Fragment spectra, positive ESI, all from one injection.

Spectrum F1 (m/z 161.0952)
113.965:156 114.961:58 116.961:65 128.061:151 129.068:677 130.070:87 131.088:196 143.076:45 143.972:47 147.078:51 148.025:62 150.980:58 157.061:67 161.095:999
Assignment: Tentative composition C11H13O+. This spectrum alone may not be enough to confirm it. Confidence 0.52. Retention time: 2.6 min.
Peak formulas, by exact mass: 128.061 C10H8+•; 129.068 C10H9+ (CH4O lost); 161.095 C11H13O+ precursor

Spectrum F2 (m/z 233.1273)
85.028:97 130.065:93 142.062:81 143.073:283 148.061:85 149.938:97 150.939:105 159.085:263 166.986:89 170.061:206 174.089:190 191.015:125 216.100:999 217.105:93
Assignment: Neutral losses: NH3 to 216.100. Fragments with one fitting formula: 130.065 C9H8N+, 85.028 C4H5O2+. Retention time: 2.1 min.

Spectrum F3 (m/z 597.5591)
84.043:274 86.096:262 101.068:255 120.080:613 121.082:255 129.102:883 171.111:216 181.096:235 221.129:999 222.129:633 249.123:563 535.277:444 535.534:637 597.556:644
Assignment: Fragments with one fitting formula: 129.102 C6H13N2O+, 120.080 C8H10N+, 86.096 C5H12N+, 84.043 C4H6NO+. Commonly read as 120.080 (phenylalanine immonium), 86.096 (leucine or isoleucine immonium), 84.043 (glutamate or glutamine fragment), though other structures fit. Retention time: 2.2 min.

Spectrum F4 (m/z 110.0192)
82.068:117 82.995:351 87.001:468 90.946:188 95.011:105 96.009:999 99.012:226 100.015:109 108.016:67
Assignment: Probably not a sample metabolite as such: magnesium adduct ion, MgC2H7O2Na+. Confidence 0.81. Retention time: 2.1 min.

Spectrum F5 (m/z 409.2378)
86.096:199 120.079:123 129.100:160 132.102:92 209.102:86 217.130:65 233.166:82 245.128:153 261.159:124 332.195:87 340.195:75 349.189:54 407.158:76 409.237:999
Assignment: Fragments with one fitting formula: 132.102 C6H14NO2+, 86.096 C5H12N+. Commonly read as 86.096 (leucine or isoleucine immonium), though other structures fit. Retention time: 2.0 min.

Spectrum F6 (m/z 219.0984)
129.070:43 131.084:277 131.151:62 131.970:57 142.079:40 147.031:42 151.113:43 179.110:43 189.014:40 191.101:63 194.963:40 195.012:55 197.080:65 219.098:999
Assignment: The ion is C11H16NaO3+. Another ion of the same compound would help confirm this. Retention time: 2.2 min.

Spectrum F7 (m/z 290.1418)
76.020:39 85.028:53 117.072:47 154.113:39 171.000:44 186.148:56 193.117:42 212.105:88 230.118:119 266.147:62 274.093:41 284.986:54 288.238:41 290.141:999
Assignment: Fragments with one fitting formula: 85.028 C4H5O2+. Retention time: 2.3 min.

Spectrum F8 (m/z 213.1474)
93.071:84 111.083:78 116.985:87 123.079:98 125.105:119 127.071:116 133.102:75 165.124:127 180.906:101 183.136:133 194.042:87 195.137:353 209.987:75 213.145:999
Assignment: Neutral losses: H2O to 195.137, CH2O to 183.136. Retention time: 2.4 min.

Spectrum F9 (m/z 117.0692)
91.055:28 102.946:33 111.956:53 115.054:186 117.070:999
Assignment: Tentative composition C9H9+. Retention time: 2.7 min.

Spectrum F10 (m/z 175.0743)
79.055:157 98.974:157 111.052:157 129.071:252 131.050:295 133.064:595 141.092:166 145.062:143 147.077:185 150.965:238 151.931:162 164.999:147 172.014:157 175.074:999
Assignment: Tentative composition C11H11O2+. This scan alone may not settle the call. Retention time: 2.4 min.

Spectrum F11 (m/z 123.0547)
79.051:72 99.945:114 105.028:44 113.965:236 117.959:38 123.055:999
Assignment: Tentative composition C6H7N2O+. This scan alone may not settle the call. Retention time: 2.5 min.

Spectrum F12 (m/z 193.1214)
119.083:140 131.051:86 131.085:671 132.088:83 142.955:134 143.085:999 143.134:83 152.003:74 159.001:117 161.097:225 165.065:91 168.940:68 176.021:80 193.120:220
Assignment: Tentative composition C12H17O2+. This spectrum alone may not be enough to confirm it. Confidence 0.82. Retention time: 2.6 min.
Peak formulas, by exact mass: 131.085 C10H11+ (C2H6O2 lost); 143.085 C11H11+ (CH6O2 lost); 193.120 C12H17O2+ precursor

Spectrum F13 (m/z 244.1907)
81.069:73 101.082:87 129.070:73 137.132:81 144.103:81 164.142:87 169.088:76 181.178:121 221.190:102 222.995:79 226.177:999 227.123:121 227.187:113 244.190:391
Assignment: Ion C13H26NO3+, likely [M+H]+ of C13H25NO3; structure open. Retention time: 2.7 min.

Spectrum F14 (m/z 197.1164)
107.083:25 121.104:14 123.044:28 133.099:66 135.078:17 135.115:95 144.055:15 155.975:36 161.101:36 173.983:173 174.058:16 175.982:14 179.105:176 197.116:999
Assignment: The ion is C11H17O3+. This scan alone may not settle the call. Retention time: 2.2 min.

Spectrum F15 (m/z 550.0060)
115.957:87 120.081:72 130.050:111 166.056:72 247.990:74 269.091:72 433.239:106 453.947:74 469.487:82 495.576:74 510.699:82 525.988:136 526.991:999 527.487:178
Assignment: Fragments with one fitting formula: 130.050 C5H8NO3+, 120.081 C8H10N+. Retention time: 2.5 min.

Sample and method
Species: Mus musculus
Acquired on: Bruker impact HD (Q-TOF)
Study design: Maternal and fetal metabolites of pregnant mice at embryonic day 16.5 were profiled by LC-MS.
Time: embryonic day 16.5
Study: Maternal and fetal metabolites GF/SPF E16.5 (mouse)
